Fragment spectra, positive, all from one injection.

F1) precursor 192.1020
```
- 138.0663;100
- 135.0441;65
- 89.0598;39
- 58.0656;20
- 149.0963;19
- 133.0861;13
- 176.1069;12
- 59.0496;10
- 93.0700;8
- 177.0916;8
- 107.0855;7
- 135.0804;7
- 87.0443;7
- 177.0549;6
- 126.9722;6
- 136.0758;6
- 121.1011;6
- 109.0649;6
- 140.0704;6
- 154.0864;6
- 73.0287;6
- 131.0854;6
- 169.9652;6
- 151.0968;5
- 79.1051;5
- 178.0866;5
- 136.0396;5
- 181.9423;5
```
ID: Best ion formula, uncertain: C11H14NO2+. (p = 0.65). RT = 20 s.
Peaks:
- 58.0656 C3H8N+
- 59.0496 C3H7O+
- 73.0287 C3H5O2+
- 87.0443 C4H7O2+
- 93.0700 C7H9+
- 107.0855 C8H11+
- 109.0649 C7H9O+
- 121.1011 C9H13+
- 131.0854 C10H11+
- 135.0441 C8H7O2+
- 135.0804 C9H11O+
- 136.0396 C7H6NO2+
- 136.0758 C8H10NO+
- 149.0963 C10H13O+
- 154.0864 C8H12NO2+
- 178.0866 C10H12NO2+

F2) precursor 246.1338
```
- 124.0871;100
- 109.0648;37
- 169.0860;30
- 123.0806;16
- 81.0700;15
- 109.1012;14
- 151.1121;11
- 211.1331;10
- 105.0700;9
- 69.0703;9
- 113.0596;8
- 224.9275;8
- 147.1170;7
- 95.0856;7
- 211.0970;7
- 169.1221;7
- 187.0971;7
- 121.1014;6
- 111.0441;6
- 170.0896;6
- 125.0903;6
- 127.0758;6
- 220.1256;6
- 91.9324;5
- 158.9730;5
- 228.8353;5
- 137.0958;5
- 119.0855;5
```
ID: Best ion formula, uncertain: C11H20NO5+. (p = 0.58). RT = 163 s.
Peaks:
- 69.0703 C5H9+
- 81.0700 C6H9+
- 95.0856 C7H11+
- 105.0700 C8H9+
- 109.0648 C7H9O+
- 109.1012 C8H13+
- 111.0441 C6H7O2+
- 113.0596 C6H9O2+
- 119.0855 C9H11+
- 121.1014 C9H13+
- 123.0806 C8H11O+
- 127.0758 C7H11O2+
- 137.0958 C9H13O+
- 151.1121 C10H15O+
- 169.0860 C9H13O3+
- 169.1221 C10H17O2+
- 187.0971 C9H15O4+
- 211.0970 C11H15O4+

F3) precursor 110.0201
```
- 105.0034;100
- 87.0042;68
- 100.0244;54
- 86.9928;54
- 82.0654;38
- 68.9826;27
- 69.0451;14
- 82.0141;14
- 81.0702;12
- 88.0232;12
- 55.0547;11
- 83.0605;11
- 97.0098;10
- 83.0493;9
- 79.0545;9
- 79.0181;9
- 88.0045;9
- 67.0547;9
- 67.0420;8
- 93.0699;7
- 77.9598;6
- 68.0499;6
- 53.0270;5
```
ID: Likely magnesium adduct ion: MgC2H4N3O+. (p = 0.65). RT = 193 s

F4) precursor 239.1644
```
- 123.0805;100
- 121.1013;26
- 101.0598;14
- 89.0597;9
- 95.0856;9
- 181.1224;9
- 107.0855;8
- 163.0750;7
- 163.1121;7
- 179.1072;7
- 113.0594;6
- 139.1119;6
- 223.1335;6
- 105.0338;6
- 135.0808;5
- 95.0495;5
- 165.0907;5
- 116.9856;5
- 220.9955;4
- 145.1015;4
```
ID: Ion C14H23O3+, likely [M+H]+ of C14H22O3; structure open. (p = 0.83). RT = 214 s.
Peaks:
- 95.0495 C6H7O+
- 95.0856 C7H11+
- 101.0598 C5H9O2+
- 105.0338 C7H5O+
- 107.0855 C8H11+
- 113.0594 C6H9O2+
- 121.1013 C9H13+
- 123.0805 C8H11O+
- 135.0808 C9H11O+
- 139.1119 C9H15O+
- 145.1015 C11H13+
- 163.1121 C11H15O+
- 165.0907 C10H13O2+
- 179.1072 C11H15O2+
- 181.1224 C11H17O2+
- 223.1335 C13H19O3+

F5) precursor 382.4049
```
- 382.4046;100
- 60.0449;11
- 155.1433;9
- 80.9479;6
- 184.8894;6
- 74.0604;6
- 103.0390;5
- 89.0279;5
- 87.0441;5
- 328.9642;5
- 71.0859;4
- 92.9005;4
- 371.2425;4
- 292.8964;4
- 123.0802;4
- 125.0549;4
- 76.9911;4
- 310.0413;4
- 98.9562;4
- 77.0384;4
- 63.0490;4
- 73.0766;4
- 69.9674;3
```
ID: The ion is C25H52NO+. This scan alone may not settle the call. RT = 398 s

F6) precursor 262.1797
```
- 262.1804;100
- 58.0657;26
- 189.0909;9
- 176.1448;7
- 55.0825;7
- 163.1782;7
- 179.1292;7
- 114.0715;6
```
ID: Best ion formula, uncertain: C16H24NO2+. This scan alone may not settle the call. (p = 0.80). RT = 423 s.
Ranked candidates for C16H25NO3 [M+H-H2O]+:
- Axomadol, COc1cccc(C2(O)CC(O)CCC2CN(C)C)c1, p=0.20
- none of these, p=0.80
Peaks:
- 58.0657 C3H8N+
- 189.0909 C12H13O2+
- 262.1804 C16H24NO2+ (precursor)

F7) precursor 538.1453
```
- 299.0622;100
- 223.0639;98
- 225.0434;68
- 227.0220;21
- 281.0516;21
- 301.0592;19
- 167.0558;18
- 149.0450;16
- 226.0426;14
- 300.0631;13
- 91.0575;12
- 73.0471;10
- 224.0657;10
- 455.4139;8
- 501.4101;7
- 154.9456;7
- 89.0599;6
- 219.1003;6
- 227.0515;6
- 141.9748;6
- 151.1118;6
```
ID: By mass alone: 151.1118 C10H15O+, 149.0450 C5H9O5+, 89.0599 C4H9O2+. Formula: undetermined. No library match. RT = 435 s

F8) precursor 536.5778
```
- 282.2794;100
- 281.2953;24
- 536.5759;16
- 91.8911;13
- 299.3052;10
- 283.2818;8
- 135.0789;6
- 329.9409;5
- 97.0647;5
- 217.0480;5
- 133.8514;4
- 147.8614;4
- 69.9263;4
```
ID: Best ion formula, uncertain: C36H74NO+. This scan alone may not settle the call. (p = 0.76). RT = 459 s.
Ranked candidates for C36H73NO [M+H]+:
- N-octadecyloctadecanamide, CCCCCCCCCCCCCCCCCCNC(=O)CCCCCCCCCCCCCCCCC, p=0.11
- none of these, p=0.89
Peaks:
- 97.0647 C6H9O+
- 282.2794 C18H36NO+
- 536.5759 C36H74NO+ (precursor)

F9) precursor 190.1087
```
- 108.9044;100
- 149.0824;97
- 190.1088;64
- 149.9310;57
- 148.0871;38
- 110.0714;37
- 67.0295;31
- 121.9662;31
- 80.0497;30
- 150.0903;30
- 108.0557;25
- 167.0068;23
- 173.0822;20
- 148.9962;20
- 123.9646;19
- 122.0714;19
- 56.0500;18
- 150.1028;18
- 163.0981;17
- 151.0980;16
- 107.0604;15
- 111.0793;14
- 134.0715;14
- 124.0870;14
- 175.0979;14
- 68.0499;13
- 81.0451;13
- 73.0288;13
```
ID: The ion is C9H12N5+. (p = 0.96). RT = 485 s.
Peaks:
- 56.0500 C3H6N+
- 67.0295 C3H3N2+
- 68.0499 C4H6N+
- 80.0497 C5H6N+
- 81.0451 C4H5N2+
- 107.0604 C6H7N2+
- 108.0557 C5H6N3+
- 110.0714 C5H8N3+
- 122.0714 C6H8N3+
- 124.0870 C6H10N3+
- 134.0715 C7H8N3+
- 148.0871 C8H10N3+
- 149.0824 C7H9N4+
- 150.0903 C7H10N4+•
- 150.1028 C8H12N3+
- 151.0980 C7H11N4+
- 163.0981 C8H11N4+
- 173.0822 C9H9N4+
- 190.1088 C9H12N5+ (precursor)

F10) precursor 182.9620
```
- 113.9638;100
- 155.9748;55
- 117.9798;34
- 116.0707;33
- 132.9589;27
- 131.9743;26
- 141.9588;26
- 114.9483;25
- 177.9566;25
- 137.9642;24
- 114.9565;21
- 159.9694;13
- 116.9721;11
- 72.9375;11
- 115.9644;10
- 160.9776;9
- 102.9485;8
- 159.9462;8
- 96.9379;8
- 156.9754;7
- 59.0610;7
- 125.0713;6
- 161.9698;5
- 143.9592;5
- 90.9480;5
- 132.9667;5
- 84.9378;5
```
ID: Reads as inorganic or metal-containing ion. (p = 0.80). RT = 490 s

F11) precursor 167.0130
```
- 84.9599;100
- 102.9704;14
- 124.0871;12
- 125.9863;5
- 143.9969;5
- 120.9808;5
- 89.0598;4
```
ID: Reads as inorganic or metal-containing ion. (p = 0.80). RT = 494 s

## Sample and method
Instrument: Q Exactive
This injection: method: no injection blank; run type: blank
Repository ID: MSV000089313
